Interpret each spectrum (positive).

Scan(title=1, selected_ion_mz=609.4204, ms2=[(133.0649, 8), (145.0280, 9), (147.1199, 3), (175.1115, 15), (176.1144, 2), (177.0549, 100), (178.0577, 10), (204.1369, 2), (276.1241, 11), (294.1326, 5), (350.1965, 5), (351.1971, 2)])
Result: C38H57O6+; most likely C38H56O6 as [M+H]+. No structure assigned. This scan alone may not settle the call. tR 15.7 min.
Peaks: 177.0549 C10H9O3+ | 175.1115 C12H15O+ | 145.0280 C9H5O2+ | 133.0649 C9H9O+

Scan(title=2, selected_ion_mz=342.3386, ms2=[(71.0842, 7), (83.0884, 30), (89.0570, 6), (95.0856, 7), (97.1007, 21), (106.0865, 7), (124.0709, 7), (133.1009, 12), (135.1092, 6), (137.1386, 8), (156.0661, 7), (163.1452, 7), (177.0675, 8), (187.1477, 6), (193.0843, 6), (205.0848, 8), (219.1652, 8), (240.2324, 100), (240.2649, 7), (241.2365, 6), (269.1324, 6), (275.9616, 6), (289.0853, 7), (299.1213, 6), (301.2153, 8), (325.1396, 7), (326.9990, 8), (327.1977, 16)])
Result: Tentative composition C21H44NO2+. tR 15.8 min.
Peaks: 240.2324 C15H30NO+ | 133.1009 C10H13+ | 106.0865 C4H12NO2+ | 97.1007 C7H13+ | 95.0856 C7H11+

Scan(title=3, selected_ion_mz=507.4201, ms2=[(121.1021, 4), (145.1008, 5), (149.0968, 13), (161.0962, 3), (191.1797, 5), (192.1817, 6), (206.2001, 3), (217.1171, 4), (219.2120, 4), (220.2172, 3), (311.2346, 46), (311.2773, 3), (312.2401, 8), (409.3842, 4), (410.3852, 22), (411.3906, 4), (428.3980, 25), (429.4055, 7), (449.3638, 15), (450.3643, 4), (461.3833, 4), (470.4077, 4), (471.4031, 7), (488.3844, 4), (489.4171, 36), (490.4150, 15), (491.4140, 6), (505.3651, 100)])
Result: Tentative composition C30H55N2O4+. Another ion of the same compound would help confirm this. tR 15.8 min.

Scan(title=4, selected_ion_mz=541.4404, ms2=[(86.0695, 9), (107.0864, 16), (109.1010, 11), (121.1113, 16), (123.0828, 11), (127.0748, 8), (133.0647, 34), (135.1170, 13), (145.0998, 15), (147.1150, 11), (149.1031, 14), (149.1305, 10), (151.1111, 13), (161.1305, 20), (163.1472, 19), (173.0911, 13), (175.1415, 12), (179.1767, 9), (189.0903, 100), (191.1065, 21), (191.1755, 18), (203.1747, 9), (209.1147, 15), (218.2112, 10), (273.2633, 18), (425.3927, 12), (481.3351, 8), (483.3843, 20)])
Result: Tentative composition C34H57N2O3+. Likely class: Prenol lipids. tR 15.8 min.
Ranked candidates for C34H56N2O3 [M+H]+: 0.06 CC(=O)OC1CCC2(C)C(CCC3(C)C2CC=C2C4C(C)C(C)CCC4(C(=O)NCCN)CCC23C)C1(C)C | 0.04 CC(=O)OC1CCC2(C)C(CCC3(C)C2CC=C2C4CC(C)(C)CCC4(C(=O)NCCN)CCC23C)C1(C)C | 0.04 CC(=O)OC1CCC2(C)C(CCC3(C)C2CC=C2C4C(C)C(C)CCC4(C)CCC23C)C1(C)C(=O)NCCN | 0.86 not listed
Peaks: 483.3843 C32H51O3+ | 218.2112 C12H28NO2+ | 191.1755 C9H23N2O2+ | 191.1065 C12H15O2+ | 189.0903 C12H13O2+ | 173.0911 C7H13N2O3+ | 151.1111 C10H15O+ | 133.0647 C9H9O+ | 127.0748 C7H11O2+ | 109.1010 C8H13+ | 107.0864 C8H11+

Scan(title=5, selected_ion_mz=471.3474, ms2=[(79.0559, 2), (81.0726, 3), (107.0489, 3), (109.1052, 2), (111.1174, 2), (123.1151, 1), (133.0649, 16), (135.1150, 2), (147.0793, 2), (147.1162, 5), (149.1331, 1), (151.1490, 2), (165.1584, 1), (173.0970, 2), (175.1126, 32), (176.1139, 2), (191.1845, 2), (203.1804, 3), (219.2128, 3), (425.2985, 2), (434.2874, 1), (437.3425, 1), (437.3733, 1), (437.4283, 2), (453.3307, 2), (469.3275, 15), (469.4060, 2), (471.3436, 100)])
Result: Tentative composition C28H48NaO4+. tR 15.8 min.
Ranked candidates for C28H48O4 [M+Na]+: 0.24 Typhasterol, CC(C)C(C)C(O)C(O)C(C)C1CCC2C3CC(=O)C4CC(O)CCC4(C)C3CCC12C | 0.76 not listed
Peaks: 471.3436 precursor | 175.1126 C12H15O+ | 173.0970 C12H13O+ | 151.1490 C11H19+ | 133.0649 C9H9O+ | 111.1174 C8H15+ | 107.0489 C7H7O+

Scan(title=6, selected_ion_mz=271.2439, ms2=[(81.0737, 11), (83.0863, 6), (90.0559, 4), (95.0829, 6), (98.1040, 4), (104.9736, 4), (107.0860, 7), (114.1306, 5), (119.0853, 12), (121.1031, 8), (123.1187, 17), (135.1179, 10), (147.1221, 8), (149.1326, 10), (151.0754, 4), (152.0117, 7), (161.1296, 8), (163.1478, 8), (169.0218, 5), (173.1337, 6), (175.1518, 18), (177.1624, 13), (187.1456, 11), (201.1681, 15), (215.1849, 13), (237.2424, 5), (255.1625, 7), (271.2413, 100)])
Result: Tentative composition C20H31+. tR 15.8 min.

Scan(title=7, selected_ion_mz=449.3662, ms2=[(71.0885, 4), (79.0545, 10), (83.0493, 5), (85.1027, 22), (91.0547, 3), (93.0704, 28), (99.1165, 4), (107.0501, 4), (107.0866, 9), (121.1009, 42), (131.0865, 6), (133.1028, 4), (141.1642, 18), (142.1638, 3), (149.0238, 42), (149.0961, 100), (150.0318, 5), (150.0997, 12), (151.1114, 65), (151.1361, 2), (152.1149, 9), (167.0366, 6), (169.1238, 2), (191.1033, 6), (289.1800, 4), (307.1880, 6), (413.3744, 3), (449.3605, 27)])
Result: Tentative composition C28H49O4+. This scan alone may not settle the call. tR 15.8 min.
Peaks: 449.3605 precursor | 151.1114 C10H15O+ | 149.0961 C10H13O+ | 149.0238 C8H5O3+ | 141.1642 C10H21+ | 131.0865 C10H11+ | 93.0704 C7H9+ | 83.0493 C5H7O+ | 79.0545 C6H7+

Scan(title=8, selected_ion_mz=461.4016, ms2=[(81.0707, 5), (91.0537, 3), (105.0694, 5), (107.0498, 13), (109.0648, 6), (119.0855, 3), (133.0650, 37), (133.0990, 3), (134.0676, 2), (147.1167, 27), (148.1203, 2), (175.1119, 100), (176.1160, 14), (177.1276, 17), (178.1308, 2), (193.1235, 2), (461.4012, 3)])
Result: Tentative composition C30H53O3+. tR 15.9 min.
Peaks: 461.4012 precursor | 177.1276 C12H17O+ | 175.1119 C12H15O+ | 133.0650 C9H9O+ | 109.0648 C7H9O+ | 107.0498 C7H7O+ | 105.0694 C8H9+ | 81.0707 C6H9+

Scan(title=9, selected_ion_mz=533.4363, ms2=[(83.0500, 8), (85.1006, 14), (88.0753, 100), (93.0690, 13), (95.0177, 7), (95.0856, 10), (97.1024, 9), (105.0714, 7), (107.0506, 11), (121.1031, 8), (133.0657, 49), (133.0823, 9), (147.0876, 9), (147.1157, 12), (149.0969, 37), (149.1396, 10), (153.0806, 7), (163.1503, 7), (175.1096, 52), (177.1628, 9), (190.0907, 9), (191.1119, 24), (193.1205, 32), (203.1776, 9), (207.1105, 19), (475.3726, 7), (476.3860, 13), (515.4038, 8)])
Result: Tentative composition C32H57N2O4+. tR 15.9 min.
Peaks: 476.3860 C30H52O4+• | 177.1628 C13H21+ | 149.0969 C10H13O+ | 133.0657 C9H9O+ | 95.0856 C7H11+ | 93.0690 C7H9+ | 88.0753 C4H10NO+ | 85.1006 C6H13+ | 83.0500 C5H7O+

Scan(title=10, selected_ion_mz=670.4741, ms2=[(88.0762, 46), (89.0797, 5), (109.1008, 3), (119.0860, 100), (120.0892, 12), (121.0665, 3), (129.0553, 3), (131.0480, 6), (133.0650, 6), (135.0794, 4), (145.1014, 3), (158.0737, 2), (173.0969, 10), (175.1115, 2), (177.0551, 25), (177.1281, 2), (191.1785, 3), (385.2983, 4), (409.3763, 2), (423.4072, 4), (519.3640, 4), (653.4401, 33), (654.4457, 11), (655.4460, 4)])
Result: Tentative composition C40H64NO7+. tR 15.9 min.
Peaks: 653.4401 C40H61O7+ | 177.0551 C10H9O3+ | 173.0969 C12H13O+ | 133.0650 C9H9O+ | 119.0860 C9H11+ | 88.0762 C4H10NO+

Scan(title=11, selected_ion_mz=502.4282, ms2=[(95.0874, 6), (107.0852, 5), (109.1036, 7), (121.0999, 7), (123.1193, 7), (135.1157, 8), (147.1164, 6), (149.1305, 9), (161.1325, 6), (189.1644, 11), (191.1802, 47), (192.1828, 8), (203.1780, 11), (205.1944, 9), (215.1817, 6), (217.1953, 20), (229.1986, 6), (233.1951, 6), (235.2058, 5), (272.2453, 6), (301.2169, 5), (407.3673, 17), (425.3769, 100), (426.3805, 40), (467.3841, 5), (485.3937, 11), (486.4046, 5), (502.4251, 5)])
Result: C32H56NO3+; most likely C32H52O3 as [M+NH4]+. No structure assigned. This scan alone may not settle the call. tR 16.0 min.
Peaks: 502.4251 precursor | 425.3769 C30H49O+ | 407.3673 C30H47+ | 301.2169 C20H29O2+ | 235.2058 C16H27O+ | 217.1953 C16H25+ | 205.1944 C15H25+ | 191.1802 C14H23+ | 189.1644 C14H21+ | 161.1325 C12H17+ | 107.0852 C8H11+

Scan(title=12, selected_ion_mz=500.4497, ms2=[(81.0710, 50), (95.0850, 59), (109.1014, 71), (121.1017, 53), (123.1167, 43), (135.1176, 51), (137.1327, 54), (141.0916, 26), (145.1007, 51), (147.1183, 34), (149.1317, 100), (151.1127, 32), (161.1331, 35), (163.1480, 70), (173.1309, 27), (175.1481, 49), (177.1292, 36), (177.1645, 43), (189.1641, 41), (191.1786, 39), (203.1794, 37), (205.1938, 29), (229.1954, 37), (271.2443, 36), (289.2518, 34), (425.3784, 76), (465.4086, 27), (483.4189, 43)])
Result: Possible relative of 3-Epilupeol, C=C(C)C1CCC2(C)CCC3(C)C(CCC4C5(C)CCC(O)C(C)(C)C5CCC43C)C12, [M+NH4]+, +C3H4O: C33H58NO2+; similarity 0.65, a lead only. Candidate ion formulas, none certain: C33H58NO2+ 0.79. Top candidate: [M+H]+ of C33H57NO2. Assuming C33H58NO2+: main product ions: 483.4189 C33H55O2+, 465.4086 C33H53O+, 425.3784 C30H49O+, 289.2518 C20H33O+, 229.1954 C17H25+, 191.1786 C14H23+, 189.1641 C14H21+, 177.1645 C13H21+, 175.1481 C13H19+, 161.1331 C12H17+, 145.1007 C11H13+, 141.0916 C8H13O2+, 137.1327 C10H17+, 109.1014 C8H13+, 95.0850 C7H11+. Mass differences fit NH3 to 483.4189, H2O + NH3 to 465.4086. tR 16.1 min.

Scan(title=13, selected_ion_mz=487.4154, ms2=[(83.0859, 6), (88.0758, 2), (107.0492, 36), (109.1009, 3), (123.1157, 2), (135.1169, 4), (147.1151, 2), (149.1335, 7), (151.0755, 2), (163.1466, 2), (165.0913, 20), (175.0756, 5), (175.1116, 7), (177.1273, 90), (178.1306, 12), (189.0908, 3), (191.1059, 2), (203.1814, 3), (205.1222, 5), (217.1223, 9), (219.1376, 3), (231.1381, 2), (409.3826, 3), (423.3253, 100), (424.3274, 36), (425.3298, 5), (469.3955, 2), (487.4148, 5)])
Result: By mass alone: 107.0492 C7H7O+, 83.0859 C6H11+. tR 16.1 min.

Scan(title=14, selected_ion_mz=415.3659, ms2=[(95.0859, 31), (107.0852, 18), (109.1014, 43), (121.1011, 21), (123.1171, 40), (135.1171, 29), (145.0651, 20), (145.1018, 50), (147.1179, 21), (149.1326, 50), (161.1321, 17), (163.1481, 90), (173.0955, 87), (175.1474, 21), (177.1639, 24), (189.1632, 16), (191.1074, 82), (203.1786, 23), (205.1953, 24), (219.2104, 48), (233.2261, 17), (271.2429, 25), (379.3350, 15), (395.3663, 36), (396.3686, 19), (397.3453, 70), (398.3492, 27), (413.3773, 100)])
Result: By mass alone: 161.1321 C12H17+, 145.1018 C11H13+, 109.1014 C8H13+, 107.0852 C8H11+, 95.0859 C7H11+. tR 16.1 min.

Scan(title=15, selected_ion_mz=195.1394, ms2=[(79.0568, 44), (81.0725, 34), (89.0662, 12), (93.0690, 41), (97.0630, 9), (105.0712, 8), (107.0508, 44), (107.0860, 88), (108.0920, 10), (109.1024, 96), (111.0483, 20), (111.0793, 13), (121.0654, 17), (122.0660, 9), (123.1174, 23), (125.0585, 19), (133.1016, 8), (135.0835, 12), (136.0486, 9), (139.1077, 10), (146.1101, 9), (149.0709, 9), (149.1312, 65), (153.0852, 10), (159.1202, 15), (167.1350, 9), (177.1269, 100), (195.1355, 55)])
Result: Mass differences fit H2O to 177.1269. By mass alone: 133.1016 C10H13+, 121.0654 C8H9O+, 107.0860 C8H11+. tR 16.1 min.

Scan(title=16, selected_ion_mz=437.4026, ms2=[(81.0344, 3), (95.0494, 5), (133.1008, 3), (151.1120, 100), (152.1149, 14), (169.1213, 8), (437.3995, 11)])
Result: Candidate ion formulas, none certain: C28H53O3+ 0.74. Assuming C28H53O3+: assigned ions: 169.1213 C10H17O2+, 151.1120 C10H15O+, 95.0494 C6H7O+. tR 16.1 min.

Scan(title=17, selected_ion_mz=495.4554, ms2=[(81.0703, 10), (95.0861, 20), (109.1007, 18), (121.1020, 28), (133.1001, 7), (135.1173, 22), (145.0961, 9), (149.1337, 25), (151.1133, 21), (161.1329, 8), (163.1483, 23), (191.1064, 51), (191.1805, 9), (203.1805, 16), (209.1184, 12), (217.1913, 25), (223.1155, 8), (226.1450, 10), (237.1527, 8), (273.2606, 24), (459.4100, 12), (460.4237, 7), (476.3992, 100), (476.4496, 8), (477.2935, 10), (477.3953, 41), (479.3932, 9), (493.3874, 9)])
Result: By mass alone: 161.1329 C12H17+, 109.1007 C8H13+, 95.0861 C7H11+, 81.0703 C6H9+. tR 16.1 min.

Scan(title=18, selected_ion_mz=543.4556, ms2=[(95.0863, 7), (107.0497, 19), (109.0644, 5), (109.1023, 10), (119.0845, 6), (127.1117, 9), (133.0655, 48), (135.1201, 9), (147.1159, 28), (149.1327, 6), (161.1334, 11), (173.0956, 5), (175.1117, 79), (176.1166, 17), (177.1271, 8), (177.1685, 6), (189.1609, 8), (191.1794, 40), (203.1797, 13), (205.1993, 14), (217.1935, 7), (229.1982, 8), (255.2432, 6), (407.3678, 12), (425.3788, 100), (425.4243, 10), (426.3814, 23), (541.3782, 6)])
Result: Tentative composition C34H59N2O3+. Another ion of the same compound would help confirm this. tR 16.2 min.
Peaks: 425.3788 C30H49O+ | 407.3678 C30H47+ | 255.2432 C15H31N2O+ | 191.1794 C14H23+ | 177.1271 C12H17O+ | 175.1117 C12H15O+ | 173.0956 C12H13O+ | 161.1334 C12H17+ | 133.0655 C9H9O+ | 127.1117 C8H15O+ | 109.0644 C7H9O+ | 107.0497 C7H7O+ | 95.0863 C7H11+

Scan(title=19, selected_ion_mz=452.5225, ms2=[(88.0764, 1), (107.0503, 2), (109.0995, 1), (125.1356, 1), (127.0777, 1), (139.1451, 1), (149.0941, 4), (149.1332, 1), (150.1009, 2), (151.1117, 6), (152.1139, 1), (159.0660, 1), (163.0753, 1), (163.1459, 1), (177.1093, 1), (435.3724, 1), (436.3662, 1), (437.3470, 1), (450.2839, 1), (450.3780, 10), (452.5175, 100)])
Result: Tentative composition C31H66N+. This scan alone may not settle the call. tR 16.2 min.

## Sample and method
Organism or sample type: Euphorbia hyssopifolia
Acquired on: Maxis II q-TOF
Study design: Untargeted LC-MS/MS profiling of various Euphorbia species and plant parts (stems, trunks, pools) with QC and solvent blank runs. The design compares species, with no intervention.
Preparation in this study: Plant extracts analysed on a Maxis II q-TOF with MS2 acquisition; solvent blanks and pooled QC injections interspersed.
Material: stem
Title: Various plant parts
Keywords: Euphorbia, LC-MS
Accession: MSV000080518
